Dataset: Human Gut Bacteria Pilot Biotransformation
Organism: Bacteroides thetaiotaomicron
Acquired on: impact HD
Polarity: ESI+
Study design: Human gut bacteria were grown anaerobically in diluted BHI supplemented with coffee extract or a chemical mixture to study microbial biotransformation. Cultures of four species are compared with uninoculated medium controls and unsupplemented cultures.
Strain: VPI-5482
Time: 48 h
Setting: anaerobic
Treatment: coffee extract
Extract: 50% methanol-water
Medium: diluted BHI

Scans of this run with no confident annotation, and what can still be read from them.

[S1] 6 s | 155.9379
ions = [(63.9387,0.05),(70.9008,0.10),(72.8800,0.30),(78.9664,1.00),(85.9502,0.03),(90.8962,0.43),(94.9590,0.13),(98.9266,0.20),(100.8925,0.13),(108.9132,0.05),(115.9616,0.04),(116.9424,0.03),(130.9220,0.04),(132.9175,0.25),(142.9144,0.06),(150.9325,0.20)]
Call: Reads as inorganic or metal-containing ion. Estimated probability 0.80.

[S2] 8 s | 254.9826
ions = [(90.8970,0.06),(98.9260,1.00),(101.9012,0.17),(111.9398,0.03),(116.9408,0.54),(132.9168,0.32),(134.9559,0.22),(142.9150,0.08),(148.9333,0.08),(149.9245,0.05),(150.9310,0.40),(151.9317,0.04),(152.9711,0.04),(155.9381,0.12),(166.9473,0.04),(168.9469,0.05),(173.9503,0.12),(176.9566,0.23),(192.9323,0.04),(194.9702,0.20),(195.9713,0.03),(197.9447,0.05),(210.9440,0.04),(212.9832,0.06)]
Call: Reads as inorganic or metal-containing ion. Estimated probability 0.80.

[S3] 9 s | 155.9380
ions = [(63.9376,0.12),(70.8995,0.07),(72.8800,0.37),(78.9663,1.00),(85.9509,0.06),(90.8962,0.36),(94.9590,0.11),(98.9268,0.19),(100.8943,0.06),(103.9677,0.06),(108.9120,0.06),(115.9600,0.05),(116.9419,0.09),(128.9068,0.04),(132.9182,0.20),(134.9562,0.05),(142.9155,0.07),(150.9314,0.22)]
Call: Reads as inorganic or metal-containing ion. Estimated probability 0.80.

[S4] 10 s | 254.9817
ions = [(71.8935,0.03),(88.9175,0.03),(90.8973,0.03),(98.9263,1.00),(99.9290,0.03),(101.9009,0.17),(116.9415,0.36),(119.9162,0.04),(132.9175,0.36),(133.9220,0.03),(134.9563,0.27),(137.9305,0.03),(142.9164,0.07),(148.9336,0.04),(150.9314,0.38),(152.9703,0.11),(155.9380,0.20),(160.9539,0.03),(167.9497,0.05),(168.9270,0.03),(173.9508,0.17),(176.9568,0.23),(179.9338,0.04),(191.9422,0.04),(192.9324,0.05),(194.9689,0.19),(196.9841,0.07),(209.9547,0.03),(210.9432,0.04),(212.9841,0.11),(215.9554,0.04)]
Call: Reads as inorganic or metal-containing ion. Estimated probability 0.80.

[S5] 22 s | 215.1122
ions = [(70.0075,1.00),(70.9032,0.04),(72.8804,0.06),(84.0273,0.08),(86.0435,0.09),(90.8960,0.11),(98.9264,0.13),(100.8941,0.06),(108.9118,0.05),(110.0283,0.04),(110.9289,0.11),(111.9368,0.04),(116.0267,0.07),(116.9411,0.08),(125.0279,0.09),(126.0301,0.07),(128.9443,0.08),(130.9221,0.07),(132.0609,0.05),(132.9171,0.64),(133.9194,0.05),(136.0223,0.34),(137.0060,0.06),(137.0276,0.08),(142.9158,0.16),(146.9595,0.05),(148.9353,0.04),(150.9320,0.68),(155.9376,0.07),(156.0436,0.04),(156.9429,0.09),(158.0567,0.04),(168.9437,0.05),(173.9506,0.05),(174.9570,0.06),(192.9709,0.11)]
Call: Reads as inorganic or metal-containing ion. A better scan would help confirm this. Estimated probability 0.78.

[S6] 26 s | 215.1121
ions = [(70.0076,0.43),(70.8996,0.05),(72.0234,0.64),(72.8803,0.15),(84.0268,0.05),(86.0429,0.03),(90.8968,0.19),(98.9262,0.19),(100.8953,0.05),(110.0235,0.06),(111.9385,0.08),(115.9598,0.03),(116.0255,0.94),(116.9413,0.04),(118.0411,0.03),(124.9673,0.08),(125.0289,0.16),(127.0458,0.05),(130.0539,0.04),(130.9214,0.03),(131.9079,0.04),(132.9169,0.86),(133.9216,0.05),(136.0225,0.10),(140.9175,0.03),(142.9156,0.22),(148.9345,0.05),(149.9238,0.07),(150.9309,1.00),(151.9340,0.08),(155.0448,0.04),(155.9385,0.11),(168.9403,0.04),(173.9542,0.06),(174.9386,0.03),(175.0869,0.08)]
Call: Reads as inorganic or metal-containing ion. Estimated probability 0.80.

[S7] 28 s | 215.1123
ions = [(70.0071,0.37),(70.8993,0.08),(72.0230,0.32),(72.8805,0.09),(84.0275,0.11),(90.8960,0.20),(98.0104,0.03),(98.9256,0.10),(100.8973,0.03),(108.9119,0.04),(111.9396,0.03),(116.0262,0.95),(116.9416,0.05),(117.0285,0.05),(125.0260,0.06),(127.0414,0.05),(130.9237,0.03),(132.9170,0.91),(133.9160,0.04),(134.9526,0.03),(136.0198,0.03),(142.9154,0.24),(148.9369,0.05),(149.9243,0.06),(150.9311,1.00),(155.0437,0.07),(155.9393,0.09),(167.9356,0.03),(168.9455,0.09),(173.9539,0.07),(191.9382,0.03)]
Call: Reads as inorganic or metal-containing ion. Estimated probability 0.80.

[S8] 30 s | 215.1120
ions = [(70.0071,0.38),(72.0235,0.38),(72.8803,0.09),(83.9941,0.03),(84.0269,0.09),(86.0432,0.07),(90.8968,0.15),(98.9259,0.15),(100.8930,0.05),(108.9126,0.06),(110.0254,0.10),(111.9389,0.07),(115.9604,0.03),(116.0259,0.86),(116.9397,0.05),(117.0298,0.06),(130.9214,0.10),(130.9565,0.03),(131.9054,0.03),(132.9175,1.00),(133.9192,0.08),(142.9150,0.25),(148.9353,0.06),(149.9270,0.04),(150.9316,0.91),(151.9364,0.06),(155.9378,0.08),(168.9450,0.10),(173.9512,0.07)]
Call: Reads as inorganic or metal-containing ion. Estimated probability 0.80.

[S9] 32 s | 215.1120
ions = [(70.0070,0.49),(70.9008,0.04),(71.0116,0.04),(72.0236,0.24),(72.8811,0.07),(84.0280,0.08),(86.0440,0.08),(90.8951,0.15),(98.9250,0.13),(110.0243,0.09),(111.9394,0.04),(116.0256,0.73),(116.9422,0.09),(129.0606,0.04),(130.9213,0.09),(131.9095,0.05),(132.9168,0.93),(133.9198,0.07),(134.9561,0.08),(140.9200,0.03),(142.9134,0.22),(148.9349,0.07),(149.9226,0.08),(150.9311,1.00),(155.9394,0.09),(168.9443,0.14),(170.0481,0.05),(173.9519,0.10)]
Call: Reads as inorganic or metal-containing ion. Estimated probability 0.80.

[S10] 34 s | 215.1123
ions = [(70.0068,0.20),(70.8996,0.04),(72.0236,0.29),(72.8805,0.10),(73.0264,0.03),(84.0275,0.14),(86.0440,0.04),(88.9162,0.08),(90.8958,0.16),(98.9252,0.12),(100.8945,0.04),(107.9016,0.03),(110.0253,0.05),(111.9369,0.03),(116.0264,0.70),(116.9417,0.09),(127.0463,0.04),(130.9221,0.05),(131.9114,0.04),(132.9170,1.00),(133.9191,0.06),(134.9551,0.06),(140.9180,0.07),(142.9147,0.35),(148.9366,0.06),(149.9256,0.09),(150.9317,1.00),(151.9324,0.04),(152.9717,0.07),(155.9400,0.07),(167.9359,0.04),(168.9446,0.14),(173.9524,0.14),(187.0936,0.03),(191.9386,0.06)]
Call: Reads as inorganic or metal-containing ion. Estimated probability 0.80.

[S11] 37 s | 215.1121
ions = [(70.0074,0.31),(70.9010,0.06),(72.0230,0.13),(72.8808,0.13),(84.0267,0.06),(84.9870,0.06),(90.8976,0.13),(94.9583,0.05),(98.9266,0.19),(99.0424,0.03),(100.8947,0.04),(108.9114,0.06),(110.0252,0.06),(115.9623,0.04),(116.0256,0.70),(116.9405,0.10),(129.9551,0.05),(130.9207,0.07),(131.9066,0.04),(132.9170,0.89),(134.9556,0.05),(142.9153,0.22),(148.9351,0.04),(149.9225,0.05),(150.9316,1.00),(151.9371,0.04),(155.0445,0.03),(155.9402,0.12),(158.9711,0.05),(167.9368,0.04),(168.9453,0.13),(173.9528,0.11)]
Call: Reads as inorganic or metal-containing ion. Estimated probability 0.80.

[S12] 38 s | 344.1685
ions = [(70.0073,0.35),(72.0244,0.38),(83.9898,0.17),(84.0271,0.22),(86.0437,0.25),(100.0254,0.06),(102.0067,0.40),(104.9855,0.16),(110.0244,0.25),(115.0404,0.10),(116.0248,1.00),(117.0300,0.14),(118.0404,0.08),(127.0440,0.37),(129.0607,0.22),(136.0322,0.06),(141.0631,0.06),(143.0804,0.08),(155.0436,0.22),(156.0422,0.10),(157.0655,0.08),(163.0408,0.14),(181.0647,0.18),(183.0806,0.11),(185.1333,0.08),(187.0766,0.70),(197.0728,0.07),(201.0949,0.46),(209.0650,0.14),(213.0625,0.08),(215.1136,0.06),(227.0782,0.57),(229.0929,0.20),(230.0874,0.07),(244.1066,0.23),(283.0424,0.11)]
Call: Unknown.

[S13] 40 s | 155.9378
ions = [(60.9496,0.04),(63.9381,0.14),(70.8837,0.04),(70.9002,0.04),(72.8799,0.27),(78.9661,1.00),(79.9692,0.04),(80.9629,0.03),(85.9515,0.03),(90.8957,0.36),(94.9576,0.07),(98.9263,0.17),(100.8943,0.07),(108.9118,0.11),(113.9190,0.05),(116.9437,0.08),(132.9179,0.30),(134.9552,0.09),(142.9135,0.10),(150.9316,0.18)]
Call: Reads as inorganic or metal-containing ion. Estimated probability 0.80.

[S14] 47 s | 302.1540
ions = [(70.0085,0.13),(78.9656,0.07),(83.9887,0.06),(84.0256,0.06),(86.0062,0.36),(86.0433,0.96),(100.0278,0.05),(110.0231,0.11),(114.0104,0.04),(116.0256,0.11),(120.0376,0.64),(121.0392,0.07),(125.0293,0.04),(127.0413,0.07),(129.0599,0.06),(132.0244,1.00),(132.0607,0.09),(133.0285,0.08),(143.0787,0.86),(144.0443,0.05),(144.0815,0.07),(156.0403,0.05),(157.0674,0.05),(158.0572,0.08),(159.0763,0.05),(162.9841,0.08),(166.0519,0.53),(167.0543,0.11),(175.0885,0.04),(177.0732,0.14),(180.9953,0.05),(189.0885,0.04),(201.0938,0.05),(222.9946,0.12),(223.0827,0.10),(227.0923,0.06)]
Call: No confident match or formula.

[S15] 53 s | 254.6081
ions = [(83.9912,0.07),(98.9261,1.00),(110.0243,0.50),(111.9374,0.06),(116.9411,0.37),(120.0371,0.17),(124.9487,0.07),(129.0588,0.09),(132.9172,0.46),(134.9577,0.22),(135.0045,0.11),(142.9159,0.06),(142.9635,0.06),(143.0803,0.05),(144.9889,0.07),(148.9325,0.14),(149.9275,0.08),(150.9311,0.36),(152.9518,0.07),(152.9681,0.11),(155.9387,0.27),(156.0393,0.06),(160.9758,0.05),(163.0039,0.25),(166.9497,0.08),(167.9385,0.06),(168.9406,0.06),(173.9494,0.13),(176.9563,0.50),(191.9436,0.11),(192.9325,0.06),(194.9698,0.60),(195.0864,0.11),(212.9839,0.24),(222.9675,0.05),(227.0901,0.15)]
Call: Reads as inorganic or metal-containing ion. Estimated probability 0.80.

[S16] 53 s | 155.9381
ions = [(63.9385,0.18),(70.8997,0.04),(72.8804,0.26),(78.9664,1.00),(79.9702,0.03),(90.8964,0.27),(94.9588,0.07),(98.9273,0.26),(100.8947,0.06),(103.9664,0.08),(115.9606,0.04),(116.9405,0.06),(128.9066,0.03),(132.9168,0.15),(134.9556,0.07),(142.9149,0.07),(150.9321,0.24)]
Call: Reads as inorganic or metal-containing ion. Estimated probability 0.80.
